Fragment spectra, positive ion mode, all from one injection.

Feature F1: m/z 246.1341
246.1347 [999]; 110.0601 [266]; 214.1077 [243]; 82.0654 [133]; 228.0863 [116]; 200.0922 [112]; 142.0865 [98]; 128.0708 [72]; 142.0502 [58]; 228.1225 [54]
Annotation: By mass alone: 142.0865 C7H12NO2+, 142.0502 C6H8NO3+, 128.0708 C6H10NO2+, 110.0601 C6H8NO+, 82.0654 C5H8N+. Retention 43 s.

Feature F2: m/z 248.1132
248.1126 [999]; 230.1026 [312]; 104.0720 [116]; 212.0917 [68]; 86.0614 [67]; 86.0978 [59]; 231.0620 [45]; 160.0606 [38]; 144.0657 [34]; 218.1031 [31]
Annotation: By mass alone: 160.0606 C6H10NO4+, 144.0657 C6H10NO3+. Retention 51 s.

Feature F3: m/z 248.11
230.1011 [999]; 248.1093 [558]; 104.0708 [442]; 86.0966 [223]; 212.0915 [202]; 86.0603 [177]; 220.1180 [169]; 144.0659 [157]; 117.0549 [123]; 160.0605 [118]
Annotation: By mass alone: 104.0708 C4H10NO2+, 86.0966 C5H12N+, 86.0603 C4H8NO+. Commonly read as 86.0966 (leucine or isoleucine immonium), though other structures fit. Retention 40 s.

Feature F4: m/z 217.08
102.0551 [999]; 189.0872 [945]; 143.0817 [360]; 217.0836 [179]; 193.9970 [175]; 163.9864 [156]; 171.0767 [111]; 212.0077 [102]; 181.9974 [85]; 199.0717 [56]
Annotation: By mass alone: 102.0551 C4H8NO2+. Retention 42 s.

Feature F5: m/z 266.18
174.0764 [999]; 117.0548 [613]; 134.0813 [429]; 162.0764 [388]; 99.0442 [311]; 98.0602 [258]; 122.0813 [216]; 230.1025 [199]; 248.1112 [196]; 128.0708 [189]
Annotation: By mass alone: 134.0813 C5H12NO3+, 122.0813 C4H12NO3+. Retention 42 s.

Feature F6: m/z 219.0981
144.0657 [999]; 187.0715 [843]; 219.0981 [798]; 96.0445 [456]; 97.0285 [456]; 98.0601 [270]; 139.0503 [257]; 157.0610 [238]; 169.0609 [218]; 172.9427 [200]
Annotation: By mass alone: 157.0610 C6H9N2O3+, 144.0657 C6H10NO3+, 98.0601 C5H8NO+, 97.0285 C5H5O2+, 96.0445 C5H6NO+. Retention 40 s.

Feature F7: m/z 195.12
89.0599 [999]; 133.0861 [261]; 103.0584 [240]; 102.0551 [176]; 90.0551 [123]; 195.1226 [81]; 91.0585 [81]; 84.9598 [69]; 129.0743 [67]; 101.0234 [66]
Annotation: Unknown. Retention 44 s.

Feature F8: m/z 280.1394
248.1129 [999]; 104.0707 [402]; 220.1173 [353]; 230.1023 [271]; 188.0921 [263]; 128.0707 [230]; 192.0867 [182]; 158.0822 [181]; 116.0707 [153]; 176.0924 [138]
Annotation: By mass alone: 128.0707 C6H10NO2+, 116.0707 C5H10NO2+, 104.0707 C4H10NO2+. Retention 40 s.

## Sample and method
Source given for the study: environmental samples
Instrument: Q Exactive
Study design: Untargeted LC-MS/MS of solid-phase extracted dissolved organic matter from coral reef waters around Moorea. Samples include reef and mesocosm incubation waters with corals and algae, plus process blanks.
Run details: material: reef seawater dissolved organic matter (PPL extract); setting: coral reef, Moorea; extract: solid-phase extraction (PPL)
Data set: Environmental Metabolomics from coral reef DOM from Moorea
